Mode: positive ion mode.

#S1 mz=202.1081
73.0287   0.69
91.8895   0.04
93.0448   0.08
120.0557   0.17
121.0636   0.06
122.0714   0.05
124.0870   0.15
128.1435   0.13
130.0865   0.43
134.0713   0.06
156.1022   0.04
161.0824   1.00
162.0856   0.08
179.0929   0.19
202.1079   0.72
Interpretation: Best ion formula, uncertain: C10H12N5+. This scan alone may not settle the call. Retention time: 7.7 min.

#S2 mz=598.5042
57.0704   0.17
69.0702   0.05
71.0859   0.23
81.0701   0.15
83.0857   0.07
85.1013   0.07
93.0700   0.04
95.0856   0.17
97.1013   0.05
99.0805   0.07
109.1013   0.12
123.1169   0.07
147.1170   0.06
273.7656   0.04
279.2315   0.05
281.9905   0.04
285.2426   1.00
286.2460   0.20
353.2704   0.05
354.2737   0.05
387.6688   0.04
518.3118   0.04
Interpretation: Best ion formula, uncertain: C35H68NO6+. Retention time: 7.7 min.
Assigned peaks: 57.0704 C4H9+; 69.0702 C5H9+; 71.0859 C5H11+; 81.0701 C6H9+; 83.0857 C6H11+; 85.1013 C6H13+; 93.0700 C7H9+; 95.0856 C7H11+; 97.1013 C7H13+; 99.0805 C6H11O+; 109.1013 C8H13+; 123.1169 C9H15+; 147.1170 C11H15+; 279.2315 C18H31O2+; 285.2426 C17H33O3+

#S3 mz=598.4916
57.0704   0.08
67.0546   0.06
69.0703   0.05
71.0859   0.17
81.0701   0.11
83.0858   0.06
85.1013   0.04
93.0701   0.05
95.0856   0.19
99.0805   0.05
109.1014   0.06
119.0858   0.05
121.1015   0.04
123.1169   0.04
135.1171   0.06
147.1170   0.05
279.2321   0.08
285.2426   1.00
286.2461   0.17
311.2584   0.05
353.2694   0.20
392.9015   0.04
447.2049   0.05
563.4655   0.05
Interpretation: By mass alone: 147.1170 C11H15+, 135.1171 C10H15+, 109.1014 C8H13+, 99.0805 C6H11O+, 95.0856 C7H11+, 83.0858 C6H11+, 81.0701 C6H9+, 71.0859 C5H11+, 67.0546 C5H7+, 57.0704 C4H9+. Retention time: 7.7 min.

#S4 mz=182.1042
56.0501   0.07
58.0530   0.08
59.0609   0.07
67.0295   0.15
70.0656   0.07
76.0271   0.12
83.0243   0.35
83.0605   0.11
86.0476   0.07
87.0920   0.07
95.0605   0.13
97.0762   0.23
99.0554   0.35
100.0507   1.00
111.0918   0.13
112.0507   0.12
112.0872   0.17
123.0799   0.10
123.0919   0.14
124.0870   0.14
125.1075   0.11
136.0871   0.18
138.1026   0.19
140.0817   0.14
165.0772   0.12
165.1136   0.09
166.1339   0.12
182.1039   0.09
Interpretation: C7H12N5O+; most likely C7H11N5O as [M+H]+. No structure assigned. Estimated probability 0.73. Retention time: 7.7 min.
Assigned peaks: 56.0501 C3H6N+; 59.0609 C2H7N2+; 67.0295 C3H3N2+; 70.0656 C4H8N+; 83.0243 C3H3N2O+ (C4H9N3 lost); 83.0605 C4H7N2+ (C3H5N3O lost); 87.0920 C4H11N2+ (C3HN3O lost); 95.0605 C5H7N2+ (C2H5N3O lost); 97.0762 C5H9N2+ (C2H3N3O lost); 99.0554 C4H7N2O+ (C3H5N3 lost); 100.0507 C3H6N3O+ (C4H6N2 lost); 111.0918 C6H11N2+ (CHN3O lost); 112.0507 C4H6N3O+ (C3H6N2 lost); 112.0872 C5H10N3+ (C2H2N2O lost); 123.0799 C6H9N3+•; 124.0870 C6H10N3+ (CH2N2O lost); 140.0817 C6H10N3O+ (CH2N2 lost); 165.0772 C7H9N4O+ (NH3 lost); 182.1039 C7H12N5O+ (precursor)

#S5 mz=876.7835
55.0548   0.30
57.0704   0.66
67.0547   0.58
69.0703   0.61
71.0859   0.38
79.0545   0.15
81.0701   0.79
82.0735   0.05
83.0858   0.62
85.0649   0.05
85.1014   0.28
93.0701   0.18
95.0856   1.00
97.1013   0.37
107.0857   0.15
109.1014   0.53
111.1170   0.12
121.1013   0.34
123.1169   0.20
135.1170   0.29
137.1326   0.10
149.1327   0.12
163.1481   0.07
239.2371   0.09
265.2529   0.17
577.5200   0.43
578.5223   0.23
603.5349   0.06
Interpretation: By mass alone: 163.1481 C12H19+, 149.1327 C11H17+, 137.1326 C10H17+, 135.1170 C10H15+, 123.1169 C9H15+, 121.1013 C9H13+, 111.1170 C8H15+, 109.1014 C8H13+, 107.0857 C8H11+, 97.1013 C7H13+, 95.0856 C7H11+, 93.0701 C7H9+, 85.1014 C6H13+, 85.0649 C5H9O+, 83.0858 C6H11+, 81.0701 C6H9+, 79.0545 C6H7+, 71.0859 C5H11+, 69.0703 C5H9+, 67.0547 C5H7+. Retention time: 7.8 min.

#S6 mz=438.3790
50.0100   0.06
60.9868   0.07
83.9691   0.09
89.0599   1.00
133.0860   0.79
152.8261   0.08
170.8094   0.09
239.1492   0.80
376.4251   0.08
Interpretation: C23H52NO6+; most likely C23H48O6 as [M+NH4]+. No structure assigned. Likely class: Organooxygen compounds. Estimated probability 0.87. Retention time: 7.8 min.
Chance of each structure for C23H48O6 [M+NH4]+: 2-[2-[2-[2-(2-tridecoxyethoxy)ethoxy]ethoxy]ethoxy]ethanol, CCCCCCCCCCCCCOCCOCCOCCOCCOCCO: 0.13; CCCCCCCCCCCC(C)OCCOCCOCCOCCOCCO (in silico): 0.08; CCCCCCCC(CCCCC)OCCOCCOCCOCCOCCO: 0.03; something else: 0.76
Assigned peaks: 239.1492 C10H23O6+

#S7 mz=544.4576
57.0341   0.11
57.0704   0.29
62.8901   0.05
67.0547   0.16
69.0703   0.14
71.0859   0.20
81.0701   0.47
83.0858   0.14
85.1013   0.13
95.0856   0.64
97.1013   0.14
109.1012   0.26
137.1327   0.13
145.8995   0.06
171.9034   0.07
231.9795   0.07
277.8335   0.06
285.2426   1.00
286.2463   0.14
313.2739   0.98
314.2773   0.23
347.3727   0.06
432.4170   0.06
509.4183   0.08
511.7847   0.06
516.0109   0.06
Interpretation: Best ion formula, uncertain: C31H62NO6+. Retention time: 7.8 min.
Assigned peaks: 57.0341 C3H5O+; 57.0704 C4H9+; 67.0547 C5H7+; 69.0703 C5H9+; 71.0859 C5H11+; 81.0701 C6H9+; 83.0858 C6H11+; 85.1013 C6H13+; 95.0856 C7H11+; 97.1013 C7H13+; 109.1012 C8H13+; 137.1327 C10H17+; 285.2426 C17H33O3+; 313.2739 C19H37O3+

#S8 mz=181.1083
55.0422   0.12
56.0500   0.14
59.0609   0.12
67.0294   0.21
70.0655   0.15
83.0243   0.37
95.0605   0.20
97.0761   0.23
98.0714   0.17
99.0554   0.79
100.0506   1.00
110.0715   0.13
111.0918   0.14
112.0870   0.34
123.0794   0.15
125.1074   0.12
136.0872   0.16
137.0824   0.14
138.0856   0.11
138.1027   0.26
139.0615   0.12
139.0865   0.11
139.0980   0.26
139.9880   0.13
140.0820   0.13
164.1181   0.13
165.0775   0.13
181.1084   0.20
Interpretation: Best ion formula, uncertain: C8H13N4O+. This ion alone may not settle the call. Estimated probability 0.83. Retention time: 7.8 min.
Assigned peaks: 56.0500 C3H6N+; 59.0609 C2H7N2+; 67.0294 C3H3N2+; 70.0655 C4H8N+; 83.0243 C3H3N2O+ (C5H10N2 lost); 95.0605 C5H7N2+ (C3H6N2O lost); 97.0761 C5H9N2+ (C3H4N2O lost); 98.0714 C4H8N3+ (C4H5NO lost); 99.0554 C4H7N2O+ (C4H6N2 lost); 100.0506 C3H6N3O+ (C5H7N lost); 110.0715 C5H8N3+ (C3H5NO lost); 111.0918 C6H11N2+ (C2H2N2O lost); 112.0870 C5H10N3+ (C3H3NO lost); 123.0794 C6H9N3+•; 125.1074 C7H13N2+ (CN2O lost); 136.0872 C7H10N3+ (CH3NO lost); 137.0824 C6H9N4+ (C2H4O lost); 138.1027 C7H12N3+ (HNCO lost); 139.0615 C5H7N4O+ (C3H6 lost); 139.0865 C7H11N2O+ (CH2N2 lost); 139.0980 C6H11N4+ (C2H2O lost); 140.0820 C6H10N3O+ (C2H3N lost); 165.0775 C7H9N4O+ (CH4 lost); 181.1084 C8H13N4O+ (precursor)

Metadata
Sample origin: Homo sapiens
Acquired on: Q Exactive
Study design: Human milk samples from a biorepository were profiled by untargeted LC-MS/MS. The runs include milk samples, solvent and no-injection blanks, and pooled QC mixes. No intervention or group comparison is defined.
Run details: material: human milk
MassIVE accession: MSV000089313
